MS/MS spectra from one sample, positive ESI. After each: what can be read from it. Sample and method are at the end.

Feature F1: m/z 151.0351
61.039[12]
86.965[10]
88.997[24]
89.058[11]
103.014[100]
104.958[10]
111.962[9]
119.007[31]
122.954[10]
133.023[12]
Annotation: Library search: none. Tentative formulas, best first: C3H7N2O5+ 0.28. It comes off at 3.7 min.

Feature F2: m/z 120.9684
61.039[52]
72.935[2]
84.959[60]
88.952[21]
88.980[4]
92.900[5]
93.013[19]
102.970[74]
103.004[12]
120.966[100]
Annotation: Likely inorganic or metal-containing ion. It comes off at 3.7 min.

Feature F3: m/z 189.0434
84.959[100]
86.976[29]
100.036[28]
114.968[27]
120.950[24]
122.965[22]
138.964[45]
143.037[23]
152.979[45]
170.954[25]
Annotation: Reads as calcium adduct ion (CaC6H13O4+). A better scan would help confirm this. It comes off at 3.8 min.

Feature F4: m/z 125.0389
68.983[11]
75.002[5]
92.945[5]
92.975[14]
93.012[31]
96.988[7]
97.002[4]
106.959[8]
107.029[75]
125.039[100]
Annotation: Reads as aluminium adduct ion (AlC2H10O4+). It comes off at 3.8 min.

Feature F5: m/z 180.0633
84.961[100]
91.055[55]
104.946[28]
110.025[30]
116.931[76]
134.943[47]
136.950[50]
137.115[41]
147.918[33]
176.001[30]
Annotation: Ion formula probably C7H11NNaO3+. Another ion of the same compound would help confirm this. Much of the strong signal is not assigned to this ion. It comes off at 3.8 min.

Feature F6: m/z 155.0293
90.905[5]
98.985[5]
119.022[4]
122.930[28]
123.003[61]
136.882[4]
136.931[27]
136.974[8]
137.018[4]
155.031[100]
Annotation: Likely inorganic or metal-containing ion. A better scan would help confirm this. It comes off at 3.8 min.

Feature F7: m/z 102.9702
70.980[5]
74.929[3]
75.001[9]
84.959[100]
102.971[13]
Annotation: Likely inorganic or metal-containing ion. It comes off at 3.9 min.

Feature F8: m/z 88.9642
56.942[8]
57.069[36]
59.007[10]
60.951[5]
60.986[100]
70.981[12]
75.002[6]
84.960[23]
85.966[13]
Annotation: Likely inorganic or metal-containing ion. It comes off at 3.9 min.

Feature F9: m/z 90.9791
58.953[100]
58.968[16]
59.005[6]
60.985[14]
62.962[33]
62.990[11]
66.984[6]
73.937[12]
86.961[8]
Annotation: Likely inorganic or metal-containing ion. It comes off at 3.9 min.

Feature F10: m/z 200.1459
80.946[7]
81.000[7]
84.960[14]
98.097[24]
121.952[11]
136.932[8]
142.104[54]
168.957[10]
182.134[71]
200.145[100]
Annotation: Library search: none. Formula: undetermined. Losses from the precursor: H2O to 182.134. It comes off at 4.0 min.

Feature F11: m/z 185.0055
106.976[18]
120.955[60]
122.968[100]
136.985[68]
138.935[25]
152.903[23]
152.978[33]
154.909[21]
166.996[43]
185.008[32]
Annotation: Likely inorganic or metal-containing ion. It comes off at 4.0 min.

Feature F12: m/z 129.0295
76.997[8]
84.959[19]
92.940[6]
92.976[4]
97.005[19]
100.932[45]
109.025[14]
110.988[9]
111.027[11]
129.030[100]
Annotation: Likely inorganic or metal-containing ion. A better scan would help confirm this. It comes off at 4.0 min.

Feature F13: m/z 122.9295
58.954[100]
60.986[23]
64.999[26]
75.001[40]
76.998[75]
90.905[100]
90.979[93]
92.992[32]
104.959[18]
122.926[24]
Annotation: Likely inorganic or metal-containing ion. It comes off at 4.0 min.

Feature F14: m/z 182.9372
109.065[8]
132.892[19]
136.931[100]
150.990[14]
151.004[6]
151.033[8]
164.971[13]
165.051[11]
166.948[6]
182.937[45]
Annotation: Likely inorganic or metal-containing ion. It comes off at 4.1 min.

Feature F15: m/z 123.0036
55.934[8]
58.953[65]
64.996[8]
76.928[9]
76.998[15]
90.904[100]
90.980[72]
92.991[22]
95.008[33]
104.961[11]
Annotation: Likely inorganic or metal-containing ion. A better scan would help confirm this. It comes off at 4.1 min.

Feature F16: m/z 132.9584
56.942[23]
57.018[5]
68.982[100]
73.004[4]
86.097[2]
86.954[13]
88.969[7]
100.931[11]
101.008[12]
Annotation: Likely inorganic or metal-containing ion. It comes off at 4.1 min.

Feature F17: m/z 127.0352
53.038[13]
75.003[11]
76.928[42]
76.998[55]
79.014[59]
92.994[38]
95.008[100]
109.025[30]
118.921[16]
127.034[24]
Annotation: Reads as magnesium adduct ion (MgC3H7N2O2+). A better scan would help confirm this. It comes off at 4.1 min.

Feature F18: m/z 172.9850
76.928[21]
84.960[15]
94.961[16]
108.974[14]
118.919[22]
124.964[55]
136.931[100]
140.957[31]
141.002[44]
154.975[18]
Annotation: Likely inorganic or metal-containing ion. It comes off at 4.1 min.

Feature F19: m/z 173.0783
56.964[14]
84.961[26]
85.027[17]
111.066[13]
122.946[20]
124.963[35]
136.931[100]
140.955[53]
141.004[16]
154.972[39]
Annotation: Likely inorganic or metal-containing ion. It comes off at 4.2 min.

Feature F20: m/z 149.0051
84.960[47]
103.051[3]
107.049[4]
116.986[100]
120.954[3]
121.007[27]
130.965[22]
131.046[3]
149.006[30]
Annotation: Likely inorganic or metal-containing ion. It comes off at 4.2 min.

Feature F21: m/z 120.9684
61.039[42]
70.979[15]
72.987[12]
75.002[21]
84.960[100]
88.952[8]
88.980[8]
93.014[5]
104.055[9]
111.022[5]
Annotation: Likely inorganic or metal-containing ion. It comes off at 4.3 min.

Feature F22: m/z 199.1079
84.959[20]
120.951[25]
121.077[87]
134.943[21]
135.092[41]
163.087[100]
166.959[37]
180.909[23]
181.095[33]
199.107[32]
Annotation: Assigned ions: 181.095 C9H13N2O2+, 163.087 C9H11N2O+, 135.092 C8H11N2+, 121.077 C7H9N2+. Ion formula probably C9H15N2O3+. It comes off at 4.3 min.
Structure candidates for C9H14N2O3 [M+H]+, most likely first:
2-Methyl-3-(2',3',4'-trihydroxybutyl)pyrazine, Cc1nccnc1CC(O)C(O)CO, p=0.10
1-(3,4-diaminophenyl)propane-1,2,3-triol, Nc1ccc(C(O)C(O)CO)cc1N, p=0.03
other, p=0.87

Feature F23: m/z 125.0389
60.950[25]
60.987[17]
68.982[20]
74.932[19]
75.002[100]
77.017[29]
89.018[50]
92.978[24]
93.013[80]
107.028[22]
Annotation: Reads as aluminium adduct ion (AlC2H10O4+). It comes off at 4.3 min.

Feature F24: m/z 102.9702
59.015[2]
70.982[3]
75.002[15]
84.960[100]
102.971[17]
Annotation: Likely inorganic or metal-containing ion. It comes off at 4.4 min.

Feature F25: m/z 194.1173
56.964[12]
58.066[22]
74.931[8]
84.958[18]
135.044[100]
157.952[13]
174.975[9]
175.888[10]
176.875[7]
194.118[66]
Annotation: Main product ions: 135.044 C8H7O2+, 58.066 C3H8N+. Ion C11H16NO2+, likely [M+H]+ of C11H15NO2; structure open. It comes off at 4.4 min.

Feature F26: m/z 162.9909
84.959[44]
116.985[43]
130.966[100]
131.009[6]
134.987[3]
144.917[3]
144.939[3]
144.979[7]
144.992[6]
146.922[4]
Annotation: Likely inorganic or metal-containing ion. It comes off at 4.5 min.

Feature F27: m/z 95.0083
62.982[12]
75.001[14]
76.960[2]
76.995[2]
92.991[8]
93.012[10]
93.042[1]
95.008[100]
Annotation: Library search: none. Formula: undetermined. Losses from the precursor: HF to 75.001, CH4O to 62.982. It comes off at 4.5 min.

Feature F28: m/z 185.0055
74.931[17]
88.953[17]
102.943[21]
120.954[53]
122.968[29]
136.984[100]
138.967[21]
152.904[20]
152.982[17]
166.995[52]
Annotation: Likely inorganic or metal-containing ion. It comes off at 4.5 min.

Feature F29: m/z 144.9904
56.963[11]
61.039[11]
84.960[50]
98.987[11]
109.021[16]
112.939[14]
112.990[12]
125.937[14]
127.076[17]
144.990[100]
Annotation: Likely inorganic or metal-containing ion. A better scan would help confirm this. It comes off at 4.5 min.

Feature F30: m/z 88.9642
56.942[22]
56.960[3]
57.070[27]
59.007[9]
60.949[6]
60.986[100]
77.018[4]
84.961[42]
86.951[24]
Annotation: Likely inorganic or metal-containing ion. It comes off at 4.6 min.

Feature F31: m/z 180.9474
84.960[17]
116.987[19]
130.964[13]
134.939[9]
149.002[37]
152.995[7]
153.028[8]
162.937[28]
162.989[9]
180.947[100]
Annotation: Likely inorganic or metal-containing ion. It comes off at 4.6 min.

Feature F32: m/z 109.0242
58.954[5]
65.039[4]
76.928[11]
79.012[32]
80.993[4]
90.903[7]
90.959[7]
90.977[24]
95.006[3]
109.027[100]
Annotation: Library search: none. Formula: undetermined. Losses from the precursor: C2H4 to 80.993. It comes off at 4.6 min.

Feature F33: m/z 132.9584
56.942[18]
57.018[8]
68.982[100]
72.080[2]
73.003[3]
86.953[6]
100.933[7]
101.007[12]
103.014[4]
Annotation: Likely inorganic or metal-containing ion. It comes off at 4.6 min.

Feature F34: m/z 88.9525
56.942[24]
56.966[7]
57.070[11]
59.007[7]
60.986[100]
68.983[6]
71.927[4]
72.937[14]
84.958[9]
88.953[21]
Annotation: Likely inorganic or metal-containing ion. It comes off at 4.7 min.

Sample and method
Source: Mus musculus
MS platform: 6545 Q-TOF LC/MS
Treatment: sham (no EV treatment)
Material: bronchoalveolar lavage fluid
Latitude and longitude as deposited: 40.00 N, 83.02 W
Health: ARDS model
Extract: chloroform-methanol-water (1:3:1)
Dataset: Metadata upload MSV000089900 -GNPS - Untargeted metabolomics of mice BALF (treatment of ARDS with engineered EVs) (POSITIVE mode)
